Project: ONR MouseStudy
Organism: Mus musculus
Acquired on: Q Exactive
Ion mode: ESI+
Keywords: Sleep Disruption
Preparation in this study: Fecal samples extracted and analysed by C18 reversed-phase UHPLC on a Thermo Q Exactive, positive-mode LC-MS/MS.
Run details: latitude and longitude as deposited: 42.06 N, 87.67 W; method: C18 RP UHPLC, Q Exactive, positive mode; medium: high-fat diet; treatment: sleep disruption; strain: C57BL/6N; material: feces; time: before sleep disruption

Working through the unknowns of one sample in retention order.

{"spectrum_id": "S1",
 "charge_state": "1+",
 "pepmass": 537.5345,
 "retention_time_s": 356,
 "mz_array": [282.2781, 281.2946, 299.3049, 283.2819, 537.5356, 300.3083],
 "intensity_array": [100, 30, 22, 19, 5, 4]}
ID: Tentatively N-[2-(hexadecanoylamino)ethyl]hexadecanamide, CCCCCCCCCCCCCCCC(=O)NCCNC(=O)CCCCCCCCCCCCCCC or a related isomer (C34H68N2O2, [M+H]+). Likely class: Fatty Acyls. Estimated probability 0.68.
Annotated peaks: 281.2946 C18H37N2+; 282.2781 C18H36NO+; 299.3049 C18H39N2O+; 537.5356 C34H69N2O2+ precursor
Ranked candidates for C34H68N2O2 [M+H]+: N-[2-(hexadecanoylamino)ethyl]hexadecanamide, CCCCCCCCCCCCCCCC(=O)NCCNC(=O)CCCCCCCCCCCCCCC (0.68); other (0.32)

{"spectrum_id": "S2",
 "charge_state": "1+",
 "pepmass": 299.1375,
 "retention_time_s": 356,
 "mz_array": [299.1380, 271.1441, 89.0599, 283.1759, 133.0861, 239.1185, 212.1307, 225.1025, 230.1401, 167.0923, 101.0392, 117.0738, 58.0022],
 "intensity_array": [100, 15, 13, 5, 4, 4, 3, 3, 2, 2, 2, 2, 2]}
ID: Ion formula probably C17H19N2O3+. Estimated probability 0.82.
Annotated peaks: 101.0392 C8H5+; 212.1307 C14H16N2+•; 225.1025 C14H13N2O+; 230.1401 C14H18N2O+•; 239.1185 C15H15N2O+; 271.1441 C16H19N2O2+; 299.1380 C17H19N2O3+ precursor

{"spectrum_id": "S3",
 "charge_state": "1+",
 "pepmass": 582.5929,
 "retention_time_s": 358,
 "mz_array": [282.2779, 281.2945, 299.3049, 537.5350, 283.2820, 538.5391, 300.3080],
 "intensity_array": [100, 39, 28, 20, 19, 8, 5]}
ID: Likely N-[2-(hexadecanoylamino)ethyl]octadecanamide, CCCCCCCCCCCCCCCCCC(=O)NCCNC(=O)CCCCCCCCCCCCCCC or a close isomer (C36H72N2O2, [M+NH4]+). Estimated probability 0.72.
Annotated peaks: 281.2945 C18H37N2+; 282.2779 C18H36NO+; 299.3049 C18H39N2O+; 537.5350 C34H69N2O2+
Ranked candidates for C36H72N2O2 [M+NH4]+: N-[2-(hexadecanoylamino)ethyl]octadecanamide, CCCCCCCCCCCCCCCCCC(=O)NCCNC(=O)CCCCCCCCCCCCCCC (0.72); other (0.28)

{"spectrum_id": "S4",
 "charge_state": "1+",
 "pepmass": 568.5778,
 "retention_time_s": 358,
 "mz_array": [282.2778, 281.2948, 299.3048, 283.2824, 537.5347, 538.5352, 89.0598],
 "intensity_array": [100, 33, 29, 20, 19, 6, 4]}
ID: Tentatively N-[2-(hexadecanoylamino)ethyl]heptadecanamide, CCCCCCCCCCCCCCCCC(=O)NCCNC(=O)CCCCCCCCCCCCCCC or a related isomer (C35H70N2O2, [M+NH4]+). Estimated probability 0.60.
Annotated peaks: 281.2948 C18H37N2+; 282.2778 C18H36NO+; 299.3048 C18H39N2O+; 537.5347 C34H69N2O2+
Ranked candidates for C35H70N2O2 [M+NH4]+: N-[2-(hexadecanoylamino)ethyl]heptadecanamide, CCCCCCCCCCCCCCCCC(=O)NCCNC(=O)CCCCCCCCCCCCCCC (0.60); other (0.40)

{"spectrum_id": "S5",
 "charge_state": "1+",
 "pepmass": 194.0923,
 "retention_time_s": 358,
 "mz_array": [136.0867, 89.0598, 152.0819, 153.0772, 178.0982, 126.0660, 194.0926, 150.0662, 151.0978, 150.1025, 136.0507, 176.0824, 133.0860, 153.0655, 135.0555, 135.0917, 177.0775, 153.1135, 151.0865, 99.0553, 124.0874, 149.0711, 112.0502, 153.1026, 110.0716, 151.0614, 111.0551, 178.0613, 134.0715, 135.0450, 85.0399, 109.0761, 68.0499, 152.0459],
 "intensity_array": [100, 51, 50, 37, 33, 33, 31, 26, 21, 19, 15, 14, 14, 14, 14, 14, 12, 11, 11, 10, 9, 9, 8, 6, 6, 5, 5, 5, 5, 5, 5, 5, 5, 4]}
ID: Ion C9H12N3O2+, likely [M+H]+ of C9H11N3O2; structure open. Estimated probability 0.88.
Annotated peaks: 68.0499 C4H6N+; 85.0399 C3H5N2O+; 99.0553 C4H7N2O+; 109.0761 C6H9N2+; 110.0716 C5H8N3+; 111.0551 C5H7N2O+; 112.0502 C4H6N3O+; 124.0874 C6H10N3+; 126.0660 C5H8N3O+; 134.0715 C7H8N3+; 135.0450 C8H7O2+; 135.0555 C7H7N2O+; 135.0917 C8H11N2+; 136.0507 C6H6N3O+; 136.0867 C7H10N3+; 149.0711 C8H9N2O+; 150.0662 C7H8N3O+; 150.1025 C8H12N3+; 151.0865 C8H11N2O+; 152.0459 C6H6N3O2+; 152.0819 C7H10N3O+; 153.0655 C7H9N2O2+; 176.0824 C9H10N3O+; 178.0613 C8H8N3O2+; 194.0926 C9H12N3O2+ precursor
Ranked candidates for C9H11N3O2 [M+H]+: CC(=O)Nc1cccc(NC(C)=O)n1 (0.06); CC(=O)Nc1[nH]c(=O)ncc1C1CC1 (in silico) (0.05); other (0.89)

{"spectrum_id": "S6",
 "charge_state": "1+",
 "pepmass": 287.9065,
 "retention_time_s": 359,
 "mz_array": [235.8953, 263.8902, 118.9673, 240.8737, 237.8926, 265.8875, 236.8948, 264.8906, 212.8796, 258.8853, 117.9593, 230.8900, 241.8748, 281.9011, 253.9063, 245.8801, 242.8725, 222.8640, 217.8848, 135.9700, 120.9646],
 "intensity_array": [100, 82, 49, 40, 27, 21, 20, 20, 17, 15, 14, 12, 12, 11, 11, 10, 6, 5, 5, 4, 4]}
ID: Reads as inorganic or metal-containing ion. Estimated probability 0.80.

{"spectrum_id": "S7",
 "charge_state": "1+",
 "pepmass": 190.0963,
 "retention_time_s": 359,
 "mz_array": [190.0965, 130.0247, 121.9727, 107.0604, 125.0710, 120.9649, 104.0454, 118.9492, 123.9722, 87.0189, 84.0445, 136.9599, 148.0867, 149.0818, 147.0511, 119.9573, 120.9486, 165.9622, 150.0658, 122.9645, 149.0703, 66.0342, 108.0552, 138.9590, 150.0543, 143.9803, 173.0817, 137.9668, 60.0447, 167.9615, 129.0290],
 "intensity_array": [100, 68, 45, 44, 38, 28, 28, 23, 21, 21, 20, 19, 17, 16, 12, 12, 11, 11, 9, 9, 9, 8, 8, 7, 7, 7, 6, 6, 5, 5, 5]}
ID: Ion C10H12N3O+, likely [M+H]+ of C10H11N3O; structure open. Much of the strong signal is not assigned to this ion.

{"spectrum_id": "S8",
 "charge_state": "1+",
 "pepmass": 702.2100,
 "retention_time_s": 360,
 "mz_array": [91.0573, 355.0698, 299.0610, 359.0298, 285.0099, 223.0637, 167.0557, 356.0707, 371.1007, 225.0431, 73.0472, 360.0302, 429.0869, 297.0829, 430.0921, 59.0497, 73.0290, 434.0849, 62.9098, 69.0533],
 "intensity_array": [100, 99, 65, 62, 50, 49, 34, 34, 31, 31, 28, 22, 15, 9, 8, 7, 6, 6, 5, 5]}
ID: Reads as siloxane background ion. Estimated probability 0.95.

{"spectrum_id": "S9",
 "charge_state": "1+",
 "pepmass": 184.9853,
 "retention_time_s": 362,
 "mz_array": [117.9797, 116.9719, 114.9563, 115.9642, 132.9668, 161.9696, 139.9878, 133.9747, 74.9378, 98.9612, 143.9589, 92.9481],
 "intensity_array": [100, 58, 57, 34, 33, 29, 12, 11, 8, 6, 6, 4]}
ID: Reads as inorganic or metal-containing ion. Estimated probability 0.80.

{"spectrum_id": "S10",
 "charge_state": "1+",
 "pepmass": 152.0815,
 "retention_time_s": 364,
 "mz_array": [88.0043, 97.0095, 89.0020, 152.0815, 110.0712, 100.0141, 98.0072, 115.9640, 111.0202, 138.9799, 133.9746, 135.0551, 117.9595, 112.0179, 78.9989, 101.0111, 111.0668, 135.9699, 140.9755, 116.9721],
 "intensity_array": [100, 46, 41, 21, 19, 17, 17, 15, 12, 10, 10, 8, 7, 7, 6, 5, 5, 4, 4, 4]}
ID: Ion formula probably C7H10N3O+. Much of the strong signal is not assigned to this ion.

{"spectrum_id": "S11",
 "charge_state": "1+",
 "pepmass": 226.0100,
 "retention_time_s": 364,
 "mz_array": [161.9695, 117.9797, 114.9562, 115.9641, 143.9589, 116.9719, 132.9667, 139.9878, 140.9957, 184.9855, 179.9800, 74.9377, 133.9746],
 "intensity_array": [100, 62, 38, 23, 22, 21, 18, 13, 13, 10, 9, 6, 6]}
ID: Reads as inorganic or metal-containing ion. Estimated probability 0.80.

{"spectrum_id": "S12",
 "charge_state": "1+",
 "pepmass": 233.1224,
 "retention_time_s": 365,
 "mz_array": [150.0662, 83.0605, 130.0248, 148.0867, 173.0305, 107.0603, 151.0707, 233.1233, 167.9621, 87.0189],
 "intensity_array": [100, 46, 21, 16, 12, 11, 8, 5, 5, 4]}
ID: Ion C11H14N5O+, likely [M+H]+ of C11H13N5O; structure open. What was isolated is the M+1 isotope of that ion. Estimated probability 0.78.

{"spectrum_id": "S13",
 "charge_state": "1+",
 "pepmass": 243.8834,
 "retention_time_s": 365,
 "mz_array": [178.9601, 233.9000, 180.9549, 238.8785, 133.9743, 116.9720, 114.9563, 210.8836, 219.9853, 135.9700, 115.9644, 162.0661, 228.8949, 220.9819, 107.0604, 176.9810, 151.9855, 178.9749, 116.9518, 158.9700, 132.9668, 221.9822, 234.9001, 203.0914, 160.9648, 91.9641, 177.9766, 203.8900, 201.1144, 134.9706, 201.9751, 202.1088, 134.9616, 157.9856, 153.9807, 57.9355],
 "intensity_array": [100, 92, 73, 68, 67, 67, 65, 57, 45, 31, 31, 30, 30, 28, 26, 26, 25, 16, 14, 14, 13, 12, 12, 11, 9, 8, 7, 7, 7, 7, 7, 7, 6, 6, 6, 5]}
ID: Reads as inorganic or metal-containing ion. Estimated probability 0.80.

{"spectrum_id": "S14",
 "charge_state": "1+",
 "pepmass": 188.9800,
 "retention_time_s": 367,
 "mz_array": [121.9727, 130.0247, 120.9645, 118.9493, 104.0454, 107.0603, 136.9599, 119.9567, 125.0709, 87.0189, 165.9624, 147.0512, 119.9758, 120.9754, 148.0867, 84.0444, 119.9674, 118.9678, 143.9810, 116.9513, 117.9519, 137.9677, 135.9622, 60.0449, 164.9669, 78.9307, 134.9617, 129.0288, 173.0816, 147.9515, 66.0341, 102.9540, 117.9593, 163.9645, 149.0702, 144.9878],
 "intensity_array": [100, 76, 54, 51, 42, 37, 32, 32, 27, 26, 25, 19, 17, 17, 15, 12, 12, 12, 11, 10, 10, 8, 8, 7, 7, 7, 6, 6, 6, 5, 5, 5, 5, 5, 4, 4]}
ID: Reads as inorganic or metal-containing ion. A better scan would help confirm this. Estimated probability 0.78.

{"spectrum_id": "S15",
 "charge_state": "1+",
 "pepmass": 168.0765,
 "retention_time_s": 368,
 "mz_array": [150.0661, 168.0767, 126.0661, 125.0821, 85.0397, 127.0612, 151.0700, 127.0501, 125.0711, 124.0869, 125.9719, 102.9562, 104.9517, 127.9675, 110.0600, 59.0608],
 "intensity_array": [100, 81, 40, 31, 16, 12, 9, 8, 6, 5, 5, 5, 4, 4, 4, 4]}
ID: Ion C7H10N3O2+, likely [M+H]+ of C7H9N3O2; structure open. Estimated probability 0.86.
Annotated peaks: 59.0608 C2H7N2+; 85.0397 C3H5N2O+; 110.0600 C6H8NO+; 124.0869 C6H10N3+; 125.0711 C6H9N2O+; 126.0661 C5H8N3O+; 127.0501 C5H7N2O2+; 150.0661 C7H8N3O+; 168.0767 C7H10N3O2+ precursor

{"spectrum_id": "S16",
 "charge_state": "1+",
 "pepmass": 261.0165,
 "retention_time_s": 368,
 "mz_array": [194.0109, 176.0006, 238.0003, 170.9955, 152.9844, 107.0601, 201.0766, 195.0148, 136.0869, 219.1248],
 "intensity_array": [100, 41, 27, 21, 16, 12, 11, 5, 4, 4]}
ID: Tentative formulas, best first: C8H9N2O6S+, score 0.40. By mass alone: 107.0601 C6H7N2+.
